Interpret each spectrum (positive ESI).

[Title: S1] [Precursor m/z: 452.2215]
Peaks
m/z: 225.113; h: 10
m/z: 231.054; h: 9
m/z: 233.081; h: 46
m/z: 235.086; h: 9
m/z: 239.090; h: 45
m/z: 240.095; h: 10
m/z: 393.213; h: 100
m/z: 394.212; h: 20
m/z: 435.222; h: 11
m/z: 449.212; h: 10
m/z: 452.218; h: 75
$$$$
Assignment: Formula candidates: C23H35NO6P+ (score 0.10, explains 93%). Elutes at 183 s.

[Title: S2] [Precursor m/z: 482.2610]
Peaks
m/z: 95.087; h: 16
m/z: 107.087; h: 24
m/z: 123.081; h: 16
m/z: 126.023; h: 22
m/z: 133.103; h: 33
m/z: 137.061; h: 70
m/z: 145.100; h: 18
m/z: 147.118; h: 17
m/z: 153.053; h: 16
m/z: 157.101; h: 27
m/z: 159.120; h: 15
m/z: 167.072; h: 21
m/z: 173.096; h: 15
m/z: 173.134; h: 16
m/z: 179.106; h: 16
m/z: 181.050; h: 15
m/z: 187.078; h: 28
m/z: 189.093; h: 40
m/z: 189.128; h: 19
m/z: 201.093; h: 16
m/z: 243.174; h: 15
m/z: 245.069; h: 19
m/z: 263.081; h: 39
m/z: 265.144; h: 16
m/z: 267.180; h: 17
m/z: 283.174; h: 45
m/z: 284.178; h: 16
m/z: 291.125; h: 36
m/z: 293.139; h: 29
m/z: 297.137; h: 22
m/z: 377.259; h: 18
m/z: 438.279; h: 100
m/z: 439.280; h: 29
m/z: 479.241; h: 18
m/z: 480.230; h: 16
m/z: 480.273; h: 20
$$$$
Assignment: Small ions: 107.087 C8H11+, 95.087 C7H11+. Elutes at 210 s.

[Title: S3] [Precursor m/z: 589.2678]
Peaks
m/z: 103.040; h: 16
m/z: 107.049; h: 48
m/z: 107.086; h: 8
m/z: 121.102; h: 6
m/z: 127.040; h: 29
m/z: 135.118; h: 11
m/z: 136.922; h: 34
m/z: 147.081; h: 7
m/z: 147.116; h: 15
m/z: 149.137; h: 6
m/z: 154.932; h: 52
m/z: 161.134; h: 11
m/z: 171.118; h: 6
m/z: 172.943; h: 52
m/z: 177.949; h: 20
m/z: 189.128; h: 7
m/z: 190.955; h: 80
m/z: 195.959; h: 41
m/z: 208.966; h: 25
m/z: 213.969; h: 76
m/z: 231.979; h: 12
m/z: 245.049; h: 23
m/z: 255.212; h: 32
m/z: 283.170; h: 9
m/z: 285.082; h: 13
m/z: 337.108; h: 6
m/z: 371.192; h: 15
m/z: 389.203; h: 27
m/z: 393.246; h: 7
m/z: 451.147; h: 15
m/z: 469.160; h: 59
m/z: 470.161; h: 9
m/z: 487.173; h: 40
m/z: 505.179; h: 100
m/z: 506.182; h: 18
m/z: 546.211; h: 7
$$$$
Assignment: Tentative composition C31H41O11+. A better scan would help confirm this. Some main peaks are unassigned, so the spectrum may be mixed. Elutes at 262 s.

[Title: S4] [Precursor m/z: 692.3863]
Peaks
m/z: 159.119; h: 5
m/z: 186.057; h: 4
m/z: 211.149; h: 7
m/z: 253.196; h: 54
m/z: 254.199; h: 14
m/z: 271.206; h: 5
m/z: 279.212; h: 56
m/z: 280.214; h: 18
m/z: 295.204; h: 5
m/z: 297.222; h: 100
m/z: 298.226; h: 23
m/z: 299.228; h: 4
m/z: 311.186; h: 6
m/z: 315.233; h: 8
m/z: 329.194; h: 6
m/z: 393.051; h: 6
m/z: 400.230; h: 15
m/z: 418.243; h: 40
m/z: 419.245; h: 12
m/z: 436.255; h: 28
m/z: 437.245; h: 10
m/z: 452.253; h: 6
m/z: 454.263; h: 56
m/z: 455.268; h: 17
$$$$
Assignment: Tentative composition C33H58NO14+. Elutes at 275 s.
Peaks: 159.119 C12H15+ | 186.057 C11H8NO2+ | 211.149 C16H19+ | 253.196 C19H25+ | 271.206 C19H27O+ | 279.212 C21H27+ | 295.204 C21H27O+ | 297.222 C21H29O+ | 311.186 C17H27O5+ | 315.233 C21H31O2+ | 418.243 C20H36NO8+ | 436.255 C20H38NO9+ | 452.253 C20H38NO10+ | 454.263 C20H40NO10+

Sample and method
Organism: Homo sapiens
Mass spectrometer: maXis
Preparation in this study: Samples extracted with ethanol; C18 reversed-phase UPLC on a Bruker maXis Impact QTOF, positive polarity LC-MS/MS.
Material: feces
Clinical group: healthy late preterm infant
Method: C18 RP-UPLC maXis Impact positive mode
Accession: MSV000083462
